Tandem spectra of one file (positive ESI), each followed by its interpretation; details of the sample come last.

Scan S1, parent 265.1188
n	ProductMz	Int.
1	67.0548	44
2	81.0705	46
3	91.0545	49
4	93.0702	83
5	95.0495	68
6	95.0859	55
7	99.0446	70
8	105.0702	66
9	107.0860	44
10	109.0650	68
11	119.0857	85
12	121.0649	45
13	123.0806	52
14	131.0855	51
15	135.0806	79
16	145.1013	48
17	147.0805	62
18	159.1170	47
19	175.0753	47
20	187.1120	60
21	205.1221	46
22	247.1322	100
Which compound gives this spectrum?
Ion formula C13H17N2O4+; adduct and structure open. A better scan would help confirm this. Estimated probability 0.98. Observed at 86 s.
Peak assignments: m/z 67.0548 C5H7+ | m/z 81.0705 C6H9+ | m/z 91.0545 C7H7+ | m/z 93.0702 C7H9+ | m/z 95.0495 C6H7O+ | m/z 95.0859 C7H11+ | m/z 99.0446 C5H7O2+ | m/z 105.0702 C8H9+ | m/z 107.0860 C8H11+ | m/z 109.0650 C7H9O+ | m/z 119.0857 C9H11+ | m/z 121.0649 C8H9O+ | m/z 123.0806 C8H11O+ | m/z 131.0855 C10H11+ | m/z 135.0806 C9H11O+ | m/z 145.1013 C11H13+ | m/z 147.0805 C10H11O+ | m/z 159.1170 C12H15+ | m/z 175.0753 C11H11O2+

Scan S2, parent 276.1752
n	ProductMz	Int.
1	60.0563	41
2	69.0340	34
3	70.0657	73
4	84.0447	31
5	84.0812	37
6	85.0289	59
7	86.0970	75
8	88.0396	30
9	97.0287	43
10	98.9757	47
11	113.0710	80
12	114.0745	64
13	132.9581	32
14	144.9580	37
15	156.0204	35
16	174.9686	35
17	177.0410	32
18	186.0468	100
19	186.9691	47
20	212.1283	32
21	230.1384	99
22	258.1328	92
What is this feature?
Likely inorganic or metal-containing ion. A better scan would help confirm this. Estimated probability 0.78. Observed at 19 s.

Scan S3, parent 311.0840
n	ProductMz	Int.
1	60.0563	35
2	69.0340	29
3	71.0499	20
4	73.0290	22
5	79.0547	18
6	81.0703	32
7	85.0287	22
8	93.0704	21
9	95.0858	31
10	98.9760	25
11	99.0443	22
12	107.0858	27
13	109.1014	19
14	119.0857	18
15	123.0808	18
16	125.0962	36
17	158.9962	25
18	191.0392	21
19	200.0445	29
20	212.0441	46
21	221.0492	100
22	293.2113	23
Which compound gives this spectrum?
Reads as calcium adduct ion (CaC10H23O6S+). A better scan would help confirm this. Estimated probability 0.69. Observed at 21 s.

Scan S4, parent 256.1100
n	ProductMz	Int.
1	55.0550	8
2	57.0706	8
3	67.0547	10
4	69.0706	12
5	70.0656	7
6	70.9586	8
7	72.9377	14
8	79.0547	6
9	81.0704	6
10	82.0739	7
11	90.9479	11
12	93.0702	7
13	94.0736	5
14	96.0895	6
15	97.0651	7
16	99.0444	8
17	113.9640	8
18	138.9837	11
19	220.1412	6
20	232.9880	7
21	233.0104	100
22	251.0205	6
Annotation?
Reads as iron adduct ion (FeC10H25O2Na+). Estimated probability 0.59. Observed at 98 s.

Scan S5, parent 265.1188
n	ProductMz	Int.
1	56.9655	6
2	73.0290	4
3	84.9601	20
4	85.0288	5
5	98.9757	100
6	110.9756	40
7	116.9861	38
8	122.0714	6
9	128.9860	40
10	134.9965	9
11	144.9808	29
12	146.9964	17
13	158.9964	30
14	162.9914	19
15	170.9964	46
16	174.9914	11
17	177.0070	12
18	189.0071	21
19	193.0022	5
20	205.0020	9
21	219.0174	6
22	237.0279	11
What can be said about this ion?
Reads as calcium adduct ion (CaC7H21N4O4+). Estimated probability 0.87. Observed at 20 s.

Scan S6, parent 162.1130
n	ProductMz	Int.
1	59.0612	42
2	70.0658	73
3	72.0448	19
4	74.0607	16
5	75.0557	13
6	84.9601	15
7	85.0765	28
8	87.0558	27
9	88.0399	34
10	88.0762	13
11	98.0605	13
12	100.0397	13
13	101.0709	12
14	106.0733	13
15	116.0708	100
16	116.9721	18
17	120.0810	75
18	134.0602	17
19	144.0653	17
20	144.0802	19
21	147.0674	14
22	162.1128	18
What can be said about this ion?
Ion formula C7H16NO3+; adduct and structure open. Observed at 108 s.

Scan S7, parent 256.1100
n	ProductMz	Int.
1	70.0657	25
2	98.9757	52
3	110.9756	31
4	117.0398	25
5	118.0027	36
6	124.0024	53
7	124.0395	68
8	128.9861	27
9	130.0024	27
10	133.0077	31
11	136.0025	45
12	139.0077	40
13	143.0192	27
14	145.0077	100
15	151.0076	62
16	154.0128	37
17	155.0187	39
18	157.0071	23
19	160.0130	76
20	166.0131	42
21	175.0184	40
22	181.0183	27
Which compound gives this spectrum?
Likely inorganic or metal-containing ion. A better scan would help confirm this. Estimated probability 0.78. Observed at 16 s.

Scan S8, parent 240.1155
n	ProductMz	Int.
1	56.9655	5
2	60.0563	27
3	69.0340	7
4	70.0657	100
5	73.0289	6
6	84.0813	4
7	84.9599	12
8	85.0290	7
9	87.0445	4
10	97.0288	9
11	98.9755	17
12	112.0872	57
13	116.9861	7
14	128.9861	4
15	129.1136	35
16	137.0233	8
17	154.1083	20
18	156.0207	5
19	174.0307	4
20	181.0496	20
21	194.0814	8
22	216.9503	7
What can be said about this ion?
Likely metal adduct ion. A better scan would help confirm this. Estimated probability 0.69. Observed at 17 s.

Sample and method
Source given for the study: chemicals
Mass spectrometer: Q Exactive Plus
Study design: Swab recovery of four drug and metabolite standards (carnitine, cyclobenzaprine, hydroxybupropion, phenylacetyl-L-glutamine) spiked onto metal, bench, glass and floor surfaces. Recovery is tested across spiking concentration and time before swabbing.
Run details: time: 10080 min; dose: 0.0001 uM; setting: Metal surface; material: cyclobenzaprine
Data set: Swabbing Project Massive Documents data
Tags: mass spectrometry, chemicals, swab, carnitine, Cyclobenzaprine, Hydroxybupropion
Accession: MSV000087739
